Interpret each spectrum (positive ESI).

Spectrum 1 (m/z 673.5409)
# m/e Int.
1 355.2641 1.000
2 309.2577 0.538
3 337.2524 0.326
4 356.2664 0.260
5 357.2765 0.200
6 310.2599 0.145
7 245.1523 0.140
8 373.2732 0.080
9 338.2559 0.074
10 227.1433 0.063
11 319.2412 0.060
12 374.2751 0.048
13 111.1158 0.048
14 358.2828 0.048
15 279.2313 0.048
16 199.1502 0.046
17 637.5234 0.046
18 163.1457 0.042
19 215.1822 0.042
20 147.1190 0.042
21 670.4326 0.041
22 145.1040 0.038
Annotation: Ion formula C42H73O6+; adduct and structure open. A better scan would help confirm this. tR 559 s.

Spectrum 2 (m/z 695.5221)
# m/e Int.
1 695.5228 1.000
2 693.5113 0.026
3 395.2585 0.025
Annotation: Tentative composition C42H72NaO6+. A better scan would help confirm this. tR 560 s.

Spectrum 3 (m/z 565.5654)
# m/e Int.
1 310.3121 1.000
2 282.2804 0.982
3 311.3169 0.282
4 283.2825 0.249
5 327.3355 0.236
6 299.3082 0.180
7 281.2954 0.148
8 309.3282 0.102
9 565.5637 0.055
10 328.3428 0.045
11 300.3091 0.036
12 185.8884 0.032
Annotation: Main product ions: 310.3121 C20H40NO+, 282.2804 C18H36NO+, 281.2954 C18H37N2+. Likely N-[2-(hexadecanoylamino)ethyl]octadecanamide, CCCCCCCCCCCCCCCCCC(=O)NCCNC(=O)CCCCCCCCCCCCCCC or a close isomer (C36H72N2O2, [M+H]+). Likely class: Fatty Acyls. tR 562 s.
Possible structures for C36H72N2O2 [M+H]+ (probability): N-[2-(hexadecanoylamino)ethyl]octadecanamide, CCCCCCCCCCCCCCCCCC(=O)NCCNC(=O)CCCCCCCCCCCCCCC (73%) | something else (27%)

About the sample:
Organism or sample type: Homo sapiens
Acquired on: maXis
Study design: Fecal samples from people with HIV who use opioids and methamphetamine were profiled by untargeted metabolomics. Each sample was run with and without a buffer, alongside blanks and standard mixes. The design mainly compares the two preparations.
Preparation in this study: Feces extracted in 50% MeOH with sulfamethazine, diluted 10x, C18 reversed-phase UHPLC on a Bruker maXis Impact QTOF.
Sample: material: feces; extract: 50% methanol; method: C18 RP-UHPLC, Bruker maXis Impact; treatment: with buffer; clinical group: HIV infection with opioid and methamphetamine addiction
Project: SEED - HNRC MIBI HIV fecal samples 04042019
